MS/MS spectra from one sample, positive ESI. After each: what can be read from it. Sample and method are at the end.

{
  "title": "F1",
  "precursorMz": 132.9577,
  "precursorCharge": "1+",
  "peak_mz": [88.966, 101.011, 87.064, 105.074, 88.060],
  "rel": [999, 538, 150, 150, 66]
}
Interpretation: Likely inorganic or metal-containing ion. A better scan would help confirm this. Retention 9.2 min.

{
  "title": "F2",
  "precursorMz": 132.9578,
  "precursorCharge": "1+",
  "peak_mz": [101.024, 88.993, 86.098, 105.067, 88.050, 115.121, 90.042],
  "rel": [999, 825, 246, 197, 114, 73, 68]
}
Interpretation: Likely inorganic or metal-containing ion. A better scan would help confirm this. Retention 9.1 min.

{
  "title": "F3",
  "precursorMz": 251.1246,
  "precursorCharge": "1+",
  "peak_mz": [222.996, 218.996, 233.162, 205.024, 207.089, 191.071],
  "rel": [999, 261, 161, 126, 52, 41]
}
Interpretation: Ion formula probably C12H20NaO4+. This ion alone may not settle the call. Some main peaks are unassigned, so the spectrum may be mixed. Retention 9.1 min.

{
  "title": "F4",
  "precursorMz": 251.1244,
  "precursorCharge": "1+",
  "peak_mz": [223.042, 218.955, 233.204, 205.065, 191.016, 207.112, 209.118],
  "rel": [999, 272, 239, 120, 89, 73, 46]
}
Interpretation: Ion formula probably C12H20NaO4+. This ion alone may not settle the call. Some main peaks are unassigned, so the spectrum may be mixed. Retention 9.1 min.

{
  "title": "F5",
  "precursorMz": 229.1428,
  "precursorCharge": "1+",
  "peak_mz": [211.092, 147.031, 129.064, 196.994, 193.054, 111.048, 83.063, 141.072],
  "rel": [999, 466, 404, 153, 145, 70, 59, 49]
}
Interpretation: Ion formula probably C12H21O4+. A better scan would help confirm this. Some main peaks are unassigned, so the spectrum may be mixed. Retention 9.2 min.

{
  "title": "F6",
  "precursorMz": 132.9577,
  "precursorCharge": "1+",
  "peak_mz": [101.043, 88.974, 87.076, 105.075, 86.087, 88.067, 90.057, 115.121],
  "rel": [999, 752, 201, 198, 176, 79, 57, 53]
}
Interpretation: Likely inorganic or metal-containing ion. A better scan would help confirm this. Retention 9.2 min.

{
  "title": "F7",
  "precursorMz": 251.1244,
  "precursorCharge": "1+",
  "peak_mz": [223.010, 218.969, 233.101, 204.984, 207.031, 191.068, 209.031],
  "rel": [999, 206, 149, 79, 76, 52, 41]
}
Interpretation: Ion formula probably C12H20NaO4+. This ion alone may not settle the call. Some main peaks are unassigned, so the spectrum may be mixed. Retention 9.2 min.

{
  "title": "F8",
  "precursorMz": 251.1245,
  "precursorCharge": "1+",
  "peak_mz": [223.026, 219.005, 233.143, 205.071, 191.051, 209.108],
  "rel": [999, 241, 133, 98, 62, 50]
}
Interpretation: Ion formula probably C12H20NaO4+. This ion alone may not settle the call. Some main peaks are unassigned, so the spectrum may be mixed. Retention 9.2 min.

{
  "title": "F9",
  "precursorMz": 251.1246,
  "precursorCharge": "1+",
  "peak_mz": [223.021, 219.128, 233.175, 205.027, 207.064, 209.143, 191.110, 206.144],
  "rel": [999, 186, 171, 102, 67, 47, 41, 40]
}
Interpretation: Ion formula probably C12H20NaO4+. This ion alone may not settle the call. Some main peaks are unassigned, so the spectrum may be mixed. Retention 9.1 min.

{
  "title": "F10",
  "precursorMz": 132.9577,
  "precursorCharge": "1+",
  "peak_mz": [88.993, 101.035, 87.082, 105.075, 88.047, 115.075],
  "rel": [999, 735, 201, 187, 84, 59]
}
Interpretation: Likely inorganic or metal-containing ion. A better scan would help confirm this. Retention 9.2 min.

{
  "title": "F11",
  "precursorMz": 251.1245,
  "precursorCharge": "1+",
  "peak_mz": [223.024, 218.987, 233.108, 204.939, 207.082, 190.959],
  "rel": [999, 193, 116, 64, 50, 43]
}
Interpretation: Ion formula probably C12H20NaO4+. This ion alone may not settle the call. Some main peaks are unassigned, so the spectrum may be mixed. Retention 9.2 min.

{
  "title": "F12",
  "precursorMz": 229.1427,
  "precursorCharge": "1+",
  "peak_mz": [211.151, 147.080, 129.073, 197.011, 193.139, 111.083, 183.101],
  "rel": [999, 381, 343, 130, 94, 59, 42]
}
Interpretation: Ion formula probably C12H21O4+. A better scan would help confirm this. Some main peaks are unassigned, so the spectrum may be mixed. Retention 9.1 min.

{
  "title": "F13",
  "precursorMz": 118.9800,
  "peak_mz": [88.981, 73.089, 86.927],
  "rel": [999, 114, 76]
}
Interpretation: Likely inorganic or metal-containing ion. A better scan would help confirm this. Retention 9.2 min.

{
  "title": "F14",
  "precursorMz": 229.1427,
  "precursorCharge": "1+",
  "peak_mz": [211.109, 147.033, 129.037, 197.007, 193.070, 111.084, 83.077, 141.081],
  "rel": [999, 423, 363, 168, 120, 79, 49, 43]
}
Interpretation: Ion formula probably C12H21O4+. A better scan would help confirm this. Some main peaks are unassigned, so the spectrum may be mixed. Retention 9.2 min.

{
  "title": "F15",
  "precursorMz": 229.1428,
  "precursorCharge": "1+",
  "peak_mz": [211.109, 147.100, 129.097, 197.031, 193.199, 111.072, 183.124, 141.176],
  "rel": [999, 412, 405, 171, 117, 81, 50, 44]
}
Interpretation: Ion formula probably C12H21O4+. A better scan would help confirm this. Some main peaks are unassigned, so the spectrum may be mixed. Retention 9.1 min.

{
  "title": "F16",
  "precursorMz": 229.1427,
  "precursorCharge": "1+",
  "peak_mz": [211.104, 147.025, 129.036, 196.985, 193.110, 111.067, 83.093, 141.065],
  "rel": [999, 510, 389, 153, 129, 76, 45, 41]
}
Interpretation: Ion formula probably C12H21O4+. A better scan would help confirm this. Some main peaks are unassigned, so the spectrum may be mixed. Retention 9.2 min.

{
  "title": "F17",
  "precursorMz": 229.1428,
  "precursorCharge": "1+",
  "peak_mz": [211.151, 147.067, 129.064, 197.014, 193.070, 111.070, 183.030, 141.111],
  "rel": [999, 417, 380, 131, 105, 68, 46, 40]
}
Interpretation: Ion formula C12H21O4+; adduct and structure open. A better scan would help confirm this. Some main peaks are unassigned, so the spectrum may be mixed. Retention 9.1 min.

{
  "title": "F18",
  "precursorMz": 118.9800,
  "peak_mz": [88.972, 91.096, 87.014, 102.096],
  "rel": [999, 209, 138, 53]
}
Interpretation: Likely inorganic or metal-containing ion. A better scan would help confirm this. Retention 9.2 min.

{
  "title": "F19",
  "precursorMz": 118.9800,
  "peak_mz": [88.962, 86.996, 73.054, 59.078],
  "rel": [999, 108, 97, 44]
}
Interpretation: Likely inorganic or metal-containing ion. A better scan would help confirm this. Retention 9.2 min.

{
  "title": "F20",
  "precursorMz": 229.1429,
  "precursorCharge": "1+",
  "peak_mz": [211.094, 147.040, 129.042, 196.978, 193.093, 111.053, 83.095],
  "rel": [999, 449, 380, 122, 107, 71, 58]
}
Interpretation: Ion formula probably C12H21O4+. A better scan would help confirm this. Some main peaks are unassigned, so the spectrum may be mixed. Retention 9.1 min.

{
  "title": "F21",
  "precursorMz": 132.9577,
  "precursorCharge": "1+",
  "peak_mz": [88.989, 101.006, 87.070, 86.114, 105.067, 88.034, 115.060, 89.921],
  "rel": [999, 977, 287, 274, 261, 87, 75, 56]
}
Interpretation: Likely inorganic or metal-containing ion. A better scan would help confirm this. Retention 9.2 min.

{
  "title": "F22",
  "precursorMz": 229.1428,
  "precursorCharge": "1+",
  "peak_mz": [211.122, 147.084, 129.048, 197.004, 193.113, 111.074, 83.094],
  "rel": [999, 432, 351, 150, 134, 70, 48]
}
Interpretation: Ion formula probably C12H21O4+. A better scan would help confirm this. Some main peaks are unassigned, so the spectrum may be mixed. Retention 9.2 min.

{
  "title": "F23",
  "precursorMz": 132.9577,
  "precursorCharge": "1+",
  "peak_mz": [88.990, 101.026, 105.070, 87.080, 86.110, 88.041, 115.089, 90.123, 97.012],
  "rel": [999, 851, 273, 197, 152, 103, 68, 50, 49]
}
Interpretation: Likely inorganic or metal-containing ion. A better scan would help confirm this. Retention 9.2 min.

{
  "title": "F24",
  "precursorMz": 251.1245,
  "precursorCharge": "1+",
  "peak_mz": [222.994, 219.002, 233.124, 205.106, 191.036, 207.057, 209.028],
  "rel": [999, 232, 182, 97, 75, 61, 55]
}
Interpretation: Ion formula probably C12H20NaO4+. This ion alone may not settle the call. Some main peaks are unassigned, so the spectrum may be mixed. Retention 9.1 min.

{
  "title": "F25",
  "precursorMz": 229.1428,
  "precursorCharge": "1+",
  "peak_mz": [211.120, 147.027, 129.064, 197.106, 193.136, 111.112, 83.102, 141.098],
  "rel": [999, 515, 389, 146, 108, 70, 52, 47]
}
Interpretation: Ion formula probably C12H21O4+. A better scan would help confirm this. Some main peaks are unassigned, so the spectrum may be mixed. Retention 9.1 min.

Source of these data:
Organism or sample type: Homo sapiens
Acquired on: LTQ Orbitrap Velos (Thermo Scientific)
Preparation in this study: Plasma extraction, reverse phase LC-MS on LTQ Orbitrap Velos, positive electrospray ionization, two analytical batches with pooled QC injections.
This injection: material: maternal plasma
Title: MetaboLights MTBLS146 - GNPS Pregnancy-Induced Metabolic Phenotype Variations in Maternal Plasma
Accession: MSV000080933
